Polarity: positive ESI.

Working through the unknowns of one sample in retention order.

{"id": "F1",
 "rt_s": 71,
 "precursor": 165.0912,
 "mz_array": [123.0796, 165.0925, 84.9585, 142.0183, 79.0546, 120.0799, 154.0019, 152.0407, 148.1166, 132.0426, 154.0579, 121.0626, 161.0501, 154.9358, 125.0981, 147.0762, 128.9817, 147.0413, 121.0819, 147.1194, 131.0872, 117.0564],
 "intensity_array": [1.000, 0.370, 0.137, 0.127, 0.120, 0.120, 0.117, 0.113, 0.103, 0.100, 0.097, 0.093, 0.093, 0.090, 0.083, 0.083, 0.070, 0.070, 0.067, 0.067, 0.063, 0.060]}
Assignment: Losses from the precursor: C2H2O to 123.0796. Fragments with one fitting formula: 79.0546 C6H7+. No formula scored well. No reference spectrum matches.

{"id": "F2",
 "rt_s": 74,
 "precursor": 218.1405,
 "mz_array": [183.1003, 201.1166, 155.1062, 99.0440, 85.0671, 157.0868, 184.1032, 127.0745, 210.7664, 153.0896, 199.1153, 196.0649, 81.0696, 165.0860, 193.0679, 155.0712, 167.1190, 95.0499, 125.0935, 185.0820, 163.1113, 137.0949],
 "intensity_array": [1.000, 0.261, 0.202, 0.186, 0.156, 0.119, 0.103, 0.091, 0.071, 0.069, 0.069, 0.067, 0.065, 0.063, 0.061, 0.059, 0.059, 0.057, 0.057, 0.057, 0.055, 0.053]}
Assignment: Fragments with one fitting formula: 163.1113 C11H15O+, 99.0440 C5H7O2+, 81.0696 C6H9+. No formula scored well. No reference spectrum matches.

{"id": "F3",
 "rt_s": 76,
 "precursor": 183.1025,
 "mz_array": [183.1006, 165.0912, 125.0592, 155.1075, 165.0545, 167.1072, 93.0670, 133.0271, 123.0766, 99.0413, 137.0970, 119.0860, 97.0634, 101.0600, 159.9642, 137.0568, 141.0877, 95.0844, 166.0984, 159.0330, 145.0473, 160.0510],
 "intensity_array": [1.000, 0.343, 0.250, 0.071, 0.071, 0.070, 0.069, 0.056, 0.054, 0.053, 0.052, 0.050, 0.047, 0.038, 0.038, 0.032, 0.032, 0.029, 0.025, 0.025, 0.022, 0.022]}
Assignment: C10H15O3+; most likely C10H14O3 as [M+H]+. No structure assigned. A better scan would help confirm this. (p = 0.73).
Annotated peaks: 183.1006: precursor; 165.0912: C10H13O2+ (loss of H2O); 125.0592: C7H9O2+ (loss of C3H6O); 119.0860: C9H11+ (loss of CH2O2 + H2O); 101.0600: C5H9O2+ (loss of C5H6O); 95.0844: C7H11+ (loss of C3H4O3)

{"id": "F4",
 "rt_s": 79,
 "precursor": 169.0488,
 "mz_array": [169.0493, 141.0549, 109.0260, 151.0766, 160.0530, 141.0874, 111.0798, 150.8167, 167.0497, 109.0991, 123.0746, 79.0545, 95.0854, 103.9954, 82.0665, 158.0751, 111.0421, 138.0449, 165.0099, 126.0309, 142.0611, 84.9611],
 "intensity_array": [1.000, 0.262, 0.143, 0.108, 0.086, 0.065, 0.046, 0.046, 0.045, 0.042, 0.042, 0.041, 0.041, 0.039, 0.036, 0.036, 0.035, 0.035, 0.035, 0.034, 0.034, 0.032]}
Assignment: Ion formula C8H9O4+; adduct and structure open. A better scan would help confirm this.

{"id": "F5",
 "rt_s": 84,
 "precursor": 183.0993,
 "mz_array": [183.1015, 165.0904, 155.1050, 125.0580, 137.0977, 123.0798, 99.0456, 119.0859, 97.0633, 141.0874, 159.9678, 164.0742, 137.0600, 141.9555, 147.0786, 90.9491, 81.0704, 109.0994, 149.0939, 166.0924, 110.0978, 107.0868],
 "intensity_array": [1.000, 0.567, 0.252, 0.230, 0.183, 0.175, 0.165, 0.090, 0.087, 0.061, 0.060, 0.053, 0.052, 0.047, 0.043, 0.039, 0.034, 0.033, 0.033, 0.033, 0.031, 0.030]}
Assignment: Losses from the precursor: CO to 155.1050, C2H2O to 141.0874. Fragments with one fitting formula: 137.0600 C8H9O2+. No formula scored well. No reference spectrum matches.

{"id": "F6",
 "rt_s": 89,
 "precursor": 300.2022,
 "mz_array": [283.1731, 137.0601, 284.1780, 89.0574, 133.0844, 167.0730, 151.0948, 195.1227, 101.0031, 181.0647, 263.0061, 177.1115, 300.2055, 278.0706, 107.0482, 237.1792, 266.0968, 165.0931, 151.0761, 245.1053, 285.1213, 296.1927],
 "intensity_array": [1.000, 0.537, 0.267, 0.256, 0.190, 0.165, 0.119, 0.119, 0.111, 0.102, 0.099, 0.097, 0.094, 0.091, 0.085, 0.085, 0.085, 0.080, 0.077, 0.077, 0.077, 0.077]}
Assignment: Best ion formula, uncertain: C12H30NO7+. A better scan would help confirm this.

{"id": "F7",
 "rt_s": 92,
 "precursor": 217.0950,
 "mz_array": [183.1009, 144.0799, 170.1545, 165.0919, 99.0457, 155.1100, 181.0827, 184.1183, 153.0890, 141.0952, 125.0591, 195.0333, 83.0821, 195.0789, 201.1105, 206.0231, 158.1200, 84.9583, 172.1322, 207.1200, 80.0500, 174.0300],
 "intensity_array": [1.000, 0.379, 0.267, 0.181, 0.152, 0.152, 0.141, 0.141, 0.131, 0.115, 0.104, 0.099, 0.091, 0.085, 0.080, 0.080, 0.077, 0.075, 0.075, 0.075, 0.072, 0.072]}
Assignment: Fragments with one fitting formula: 144.0799 C10H10N+, 80.0500 C5H6N+. No formula scored well. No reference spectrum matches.

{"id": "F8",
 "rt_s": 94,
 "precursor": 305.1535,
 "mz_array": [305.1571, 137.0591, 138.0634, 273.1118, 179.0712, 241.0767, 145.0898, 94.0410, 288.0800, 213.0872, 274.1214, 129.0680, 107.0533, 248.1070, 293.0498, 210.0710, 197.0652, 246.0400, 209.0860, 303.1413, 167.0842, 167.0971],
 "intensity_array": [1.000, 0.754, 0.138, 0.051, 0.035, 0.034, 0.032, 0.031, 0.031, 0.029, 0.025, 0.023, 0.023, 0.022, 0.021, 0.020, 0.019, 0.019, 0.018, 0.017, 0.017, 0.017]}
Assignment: Formula candidates: C13H25N2O4S+ (score 0.18, explains 53%). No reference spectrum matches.
